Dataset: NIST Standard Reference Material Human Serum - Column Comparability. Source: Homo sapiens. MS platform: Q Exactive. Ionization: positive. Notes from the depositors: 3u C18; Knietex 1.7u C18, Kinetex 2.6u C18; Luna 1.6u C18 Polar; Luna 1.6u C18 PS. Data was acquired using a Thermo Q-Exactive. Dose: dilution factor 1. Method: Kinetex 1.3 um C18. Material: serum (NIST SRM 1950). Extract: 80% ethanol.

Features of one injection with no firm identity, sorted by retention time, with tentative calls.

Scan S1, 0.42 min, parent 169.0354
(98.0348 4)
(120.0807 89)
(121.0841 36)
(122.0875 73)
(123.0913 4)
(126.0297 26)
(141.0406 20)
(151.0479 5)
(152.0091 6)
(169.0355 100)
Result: The ion is C5H5N4O3+. This scan alone may not settle the call. Much of the strong signal is not assigned to this ion.

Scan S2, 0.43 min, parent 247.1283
(72.0810 100) C4H10N+ valine immonium
(84.0444 43) C4H6NO+ (C6H13NO4 lost)
(118.0861 85) C5H12NO2+ (piece *NC(C(=O)O)C(C)C)
(130.0499 20) C5H8NO3+ (piece *C(=O)CCC(N)C(=O)O)
(156.1020 6) C8H14NO2+ (C2H5NO3 lost)
(184.0967 28) C9H14NO3+ (CH5NO2 lost)
(230.1022 19) C10H16NO5+ (NH3 lost)
(247.1291 18) precursor
Result: Likely gamma-glutamylvaline, CC(C)C(NC(=O)CCC(N)C(=O)O)C(=O)O (C10H18N2O5, [M+H]+). Likely class: Carboxylic acids and derivatives.
Ranked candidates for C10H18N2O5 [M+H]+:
  gamma-glutamylvaline, CC(C)C(NC(=O)CCC(N)C(=O)O)C(=O)O 71%
  2-amino-5-[[(1S)-1-carboxybutyl]amino]-5-oxopentanoic acid, CCCC(NC(=O)CCC(N)C(=O)O)C(=O)O 4%
  none of these 25%

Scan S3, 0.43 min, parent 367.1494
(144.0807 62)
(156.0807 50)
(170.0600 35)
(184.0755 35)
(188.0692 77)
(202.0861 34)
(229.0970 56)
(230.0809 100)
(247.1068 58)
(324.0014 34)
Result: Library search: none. No formula scored well. Small ions: 156.0807 C11H10N+, 144.0807 C10H10N+.

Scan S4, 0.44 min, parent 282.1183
(150.0774 100) C6H8N5+ (C5H8O4 lost)
(151.0614 19) C6H7N4O+ (C5H9NO3 lost)
(282.1189 15) precursor
Result: Tentative composition C11H16N5O4+.

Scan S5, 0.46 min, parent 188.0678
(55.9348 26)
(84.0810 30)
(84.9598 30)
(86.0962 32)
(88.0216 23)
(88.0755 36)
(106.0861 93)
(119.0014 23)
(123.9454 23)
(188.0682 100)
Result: The ion is C9H11NNaO2+. Another ion of the same compound would help confirm this.

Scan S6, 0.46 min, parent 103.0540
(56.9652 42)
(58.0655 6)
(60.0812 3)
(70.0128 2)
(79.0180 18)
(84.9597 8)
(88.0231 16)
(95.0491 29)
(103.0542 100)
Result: Tentative composition C8H7+. Possibly formed in the source. Much of the strong signal is not assigned to this ion.

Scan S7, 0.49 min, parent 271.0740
(80.9479 17)
(84.9598 5)
(135.0029 8)
(139.0502 9) C6H7N2O2+ (C5H8O2S lost)
(140.0164 100) C6H6NOS+ (C5H9NO3 lost)
(166.0325 10) C8H8NOS+ (C3H7NO3 lost)
(182.0270 61) C8H8NO2S+ (piece *Sc1cc(NC(C)=O)ccc1O)
(208.0427 30) C10H10NO2S+ (CH5NO2 lost)
(261.0147 11)
Result: Likely 3-(Cystein-S-yl)paracetamol, CC(=O)Nc1ccc(O)c(SCC(N)C(=O)O)c1 (C11H14N2O4S, [M+H]+). Likely class: Carboxylic acids and derivatives.
Ranked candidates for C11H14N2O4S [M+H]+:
  3-(Cystein-S-yl)paracetamol, CC(=O)Nc1ccc(O)c(SCC(N)C(=O)O)c1 74%
  none of these 26%

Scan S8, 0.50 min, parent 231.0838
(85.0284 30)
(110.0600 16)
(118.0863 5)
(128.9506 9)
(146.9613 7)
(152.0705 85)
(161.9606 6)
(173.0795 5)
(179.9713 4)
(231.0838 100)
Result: Tentative composition C8H16NaO6+.
